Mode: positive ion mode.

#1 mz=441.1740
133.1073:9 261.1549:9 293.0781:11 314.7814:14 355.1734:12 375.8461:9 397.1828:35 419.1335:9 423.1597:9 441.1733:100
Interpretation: Ion formula probably C19H30NaO10+. This scan alone may not settle the call. Elutes at 156 s.

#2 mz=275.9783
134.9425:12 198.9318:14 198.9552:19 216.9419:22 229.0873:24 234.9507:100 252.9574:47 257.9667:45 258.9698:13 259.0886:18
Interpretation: Reads as inorganic or metal-containing ion. This scan alone may not settle the call. Confidence 0.78. Elutes at 158 s.

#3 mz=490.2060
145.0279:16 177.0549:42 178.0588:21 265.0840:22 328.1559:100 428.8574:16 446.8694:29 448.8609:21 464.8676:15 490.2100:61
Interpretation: The ion is C25H32NO9+. This scan alone may not settle the call. Elutes at 164 s.

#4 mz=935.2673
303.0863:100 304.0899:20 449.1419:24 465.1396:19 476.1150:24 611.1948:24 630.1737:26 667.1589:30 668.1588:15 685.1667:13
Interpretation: Ion C39H51O26+, likely [M+H]+ of C39H50O26; structure open. Confidence 0.75. Elutes at 169 s.
Peak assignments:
303.0863 C16H15O6+
449.1419 C22H25O10+
465.1396 C22H25O11+
611.1948 C28H35O15+
667.1589 C22H35O23+
685.1667 C22H37O24+

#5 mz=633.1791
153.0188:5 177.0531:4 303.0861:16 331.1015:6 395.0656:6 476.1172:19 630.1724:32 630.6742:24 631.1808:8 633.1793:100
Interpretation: The ion is C28H34NaO15+. Elutes at 169 s.

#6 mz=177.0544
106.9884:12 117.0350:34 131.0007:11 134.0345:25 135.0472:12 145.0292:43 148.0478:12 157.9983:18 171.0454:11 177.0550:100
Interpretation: Ion formula probably C10H9O3+. Possibly formed in the source. Elutes at 171 s.

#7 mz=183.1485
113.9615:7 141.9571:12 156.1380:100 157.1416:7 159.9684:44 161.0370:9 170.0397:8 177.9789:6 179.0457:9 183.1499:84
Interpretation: Ion C10H19N2O+, likely [M+H]+ of C10H18N2O; structure open. Confidence 0.72. Elutes at 174 s.
Peak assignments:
156.1380 C9H18NO+ loss of HCN
183.1499 precursor

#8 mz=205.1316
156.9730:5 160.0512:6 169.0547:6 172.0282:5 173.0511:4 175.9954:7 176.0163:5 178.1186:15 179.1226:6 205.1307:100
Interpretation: The ion is C10H18N2NaO+. This scan alone may not settle the call. Elutes at 174 s.

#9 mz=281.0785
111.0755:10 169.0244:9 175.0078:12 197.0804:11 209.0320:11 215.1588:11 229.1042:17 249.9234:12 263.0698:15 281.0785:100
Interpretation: The ion is C15H14NaO4+. Another ion of the same compound would help confirm this. Elutes at 177 s.

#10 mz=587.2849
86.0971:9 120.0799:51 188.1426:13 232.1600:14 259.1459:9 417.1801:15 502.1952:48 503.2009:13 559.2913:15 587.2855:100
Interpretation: Ion formula probably C33H39N4O6+. Confidence 0.57. Elutes at 179 s.
Peak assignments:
86.0971 C5H12N+
120.0799 C8H10N+
188.1426 C13H18N+
417.1801 C25H25N2O4+
502.1952 C28H28N3O6+ loss of C5H11N
559.2913 C32H39N4O5+ loss of CO
587.2855 precursor

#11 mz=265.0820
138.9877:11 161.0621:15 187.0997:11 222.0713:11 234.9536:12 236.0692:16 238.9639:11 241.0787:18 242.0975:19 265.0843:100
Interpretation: Ion formula probably C15H14NaO3+. Another ion of the same compound would help confirm this. Much of the strong signal is not assigned to this ion. Elutes at 181 s.

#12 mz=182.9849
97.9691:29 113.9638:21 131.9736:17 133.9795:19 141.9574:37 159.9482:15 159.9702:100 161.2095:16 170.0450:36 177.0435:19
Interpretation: Reads as inorganic or metal-containing ion. This scan alone may not settle the call. Confidence 0.78. Elutes at 183 s.

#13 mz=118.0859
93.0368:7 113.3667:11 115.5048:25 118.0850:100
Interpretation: Ion formula probably C5H12NO2+. This scan alone may not settle the call. Elutes at 192 s.

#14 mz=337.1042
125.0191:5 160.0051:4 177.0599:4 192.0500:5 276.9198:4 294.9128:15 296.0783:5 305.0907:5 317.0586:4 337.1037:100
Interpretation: Ion formula probably C20H17O5+. This scan alone may not settle the call. Elutes at 192 s.

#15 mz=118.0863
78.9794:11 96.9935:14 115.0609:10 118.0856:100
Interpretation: Ion formula probably C5H12NO2+. This scan alone may not settle the call. Elutes at 194 s.

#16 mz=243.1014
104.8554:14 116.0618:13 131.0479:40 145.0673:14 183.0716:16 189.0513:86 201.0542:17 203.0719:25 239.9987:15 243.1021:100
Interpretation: The ion is C15H15O3+. Elutes at 195 s.

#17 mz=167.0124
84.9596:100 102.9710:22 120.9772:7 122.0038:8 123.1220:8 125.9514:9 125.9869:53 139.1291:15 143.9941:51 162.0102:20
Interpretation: Reads as inorganic or metal-containing ion. Confidence 0.80. Elutes at 201 s.

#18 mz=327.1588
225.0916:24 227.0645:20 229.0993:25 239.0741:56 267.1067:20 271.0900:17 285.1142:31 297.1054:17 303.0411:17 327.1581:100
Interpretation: Ion formula probably C20H23O4+. Much of the strong signal is not assigned to this ion. Elutes at 208 s.

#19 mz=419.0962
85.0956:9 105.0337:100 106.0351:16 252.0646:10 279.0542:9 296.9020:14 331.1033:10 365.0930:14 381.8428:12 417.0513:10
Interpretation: Ion formula probably C20H19O10+. This scan alone may not settle the call. Confidence 0.83. Elutes at 210 s.
Peak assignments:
105.0337 C7H5O+

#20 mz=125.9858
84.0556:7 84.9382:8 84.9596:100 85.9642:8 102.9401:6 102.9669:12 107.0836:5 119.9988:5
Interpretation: Reads as calcium adduct ion (CaC3H4NO2+). Confidence 0.65. Elutes at 211 s.

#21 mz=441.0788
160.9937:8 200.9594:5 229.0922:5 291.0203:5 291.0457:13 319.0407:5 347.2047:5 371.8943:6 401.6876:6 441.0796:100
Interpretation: Ion formula probably C20H18NaO10+. This scan alone may not settle the call. Elutes at 219 s.

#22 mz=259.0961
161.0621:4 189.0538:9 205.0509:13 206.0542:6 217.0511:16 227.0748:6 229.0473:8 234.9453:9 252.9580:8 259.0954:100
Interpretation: Ion C15H15O4+, likely [M+H]+ of C15H14O4; structure open. Elutes at 221 s.

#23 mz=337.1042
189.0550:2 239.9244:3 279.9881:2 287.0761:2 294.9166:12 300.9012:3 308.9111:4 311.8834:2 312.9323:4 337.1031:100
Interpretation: Ion formula probably C18H18NaO5+. Another ion of the same compound would help confirm this. Elutes at 226 s.

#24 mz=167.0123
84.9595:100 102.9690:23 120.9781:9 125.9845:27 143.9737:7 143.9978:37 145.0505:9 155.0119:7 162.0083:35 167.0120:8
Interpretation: Reads as inorganic or metal-containing ion. Confidence 0.80. Elutes at 233 s.

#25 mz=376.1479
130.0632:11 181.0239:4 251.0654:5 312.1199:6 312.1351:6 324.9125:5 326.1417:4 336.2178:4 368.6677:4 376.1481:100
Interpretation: Ion formula probably C18H22N3O6+. This scan alone may not settle the call. Elutes at 236 s.

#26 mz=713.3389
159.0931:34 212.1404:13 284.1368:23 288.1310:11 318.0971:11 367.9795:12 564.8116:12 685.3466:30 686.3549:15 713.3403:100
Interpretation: Ion C37H45N8O7+, likely [M+H]+ of C37H44N8O7; structure open. This scan alone may not settle the call. Confidence 0.92. Elutes at 237 s.
Possible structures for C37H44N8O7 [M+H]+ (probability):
CC1NC(=O)CNC(=O)CNC(=O)C(Cc2ccccc2)NC(=O)C(Cc2c[nH]c3ccccc23)NC(=O)C2CCCN2C(=O)C2CCCN2C1=O (in silico): 0.19
none of these: 0.81
Peak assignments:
288.1310 C10H18N5O5+
685.3466 C36H45N8O6+ loss of CO
713.3403 precursor

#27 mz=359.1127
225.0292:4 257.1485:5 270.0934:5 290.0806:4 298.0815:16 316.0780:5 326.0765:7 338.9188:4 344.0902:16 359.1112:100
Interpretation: Ion formula probably C19H19O7+. Elutes at 243 s.

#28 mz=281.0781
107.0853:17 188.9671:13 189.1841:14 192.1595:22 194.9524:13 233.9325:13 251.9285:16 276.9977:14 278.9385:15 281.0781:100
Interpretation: Ion formula probably C15H14NaO4+. Another ion of the same compound would help confirm this. Much of the strong signal is not assigned to this ion. Elutes at 246 s.

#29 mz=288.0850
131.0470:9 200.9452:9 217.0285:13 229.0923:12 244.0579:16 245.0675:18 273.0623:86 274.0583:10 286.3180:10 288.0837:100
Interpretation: Ion C15H14NO5+, likely [M+H]+ of C15H13NO5; structure open. This scan alone may not settle the call. Confidence 0.85. Elutes at 253 s.
Peak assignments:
244.0579 C13H10NO4+ loss of C2H4O
288.0837 precursor

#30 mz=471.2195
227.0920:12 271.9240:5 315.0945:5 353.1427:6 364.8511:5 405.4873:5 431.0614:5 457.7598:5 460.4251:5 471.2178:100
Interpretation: The ion is C21H36NaO10+. This scan alone may not settle the call. Elutes at 253 s.

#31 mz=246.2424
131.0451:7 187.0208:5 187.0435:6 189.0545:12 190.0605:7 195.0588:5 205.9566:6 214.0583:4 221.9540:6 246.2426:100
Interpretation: Ion formula probably C14H32NO2+. This scan alone may not settle the call. Elutes at 254 s.

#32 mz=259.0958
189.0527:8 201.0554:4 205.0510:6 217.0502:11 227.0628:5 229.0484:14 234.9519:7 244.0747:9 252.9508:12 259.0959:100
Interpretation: The ion is C15H15O4+. Elutes at 255 s.

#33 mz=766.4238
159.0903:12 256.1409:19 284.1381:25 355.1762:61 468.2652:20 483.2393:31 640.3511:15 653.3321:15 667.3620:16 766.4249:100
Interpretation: Ion C38H56N9O8+, likely [M+H]+ of C38H55N9O8; structure open. Class: Carboxylic acids and derivatives. This scan alone may not settle the call. Confidence 0.87. Elutes at 256 s.
Peak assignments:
159.0903 C10H11N2+
653.3321 C33H45N6O8+
766.4249 precursor

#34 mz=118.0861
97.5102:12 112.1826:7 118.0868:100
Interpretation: Ion formula probably C5H12NO2+. This scan alone may not settle the call. Elutes at 260 s.

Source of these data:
Species: Citrus sinensis
Mass spectrometer: maXis 4G
Preparation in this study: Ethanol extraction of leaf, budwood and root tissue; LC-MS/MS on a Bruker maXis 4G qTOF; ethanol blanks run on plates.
Sample metadata: disease rating: 3; health: Sick; setting: orchard grove; strain: Parson Brown scion; material: Budwood; extract: ethanol; genotype: rootstock Sour Orange
Data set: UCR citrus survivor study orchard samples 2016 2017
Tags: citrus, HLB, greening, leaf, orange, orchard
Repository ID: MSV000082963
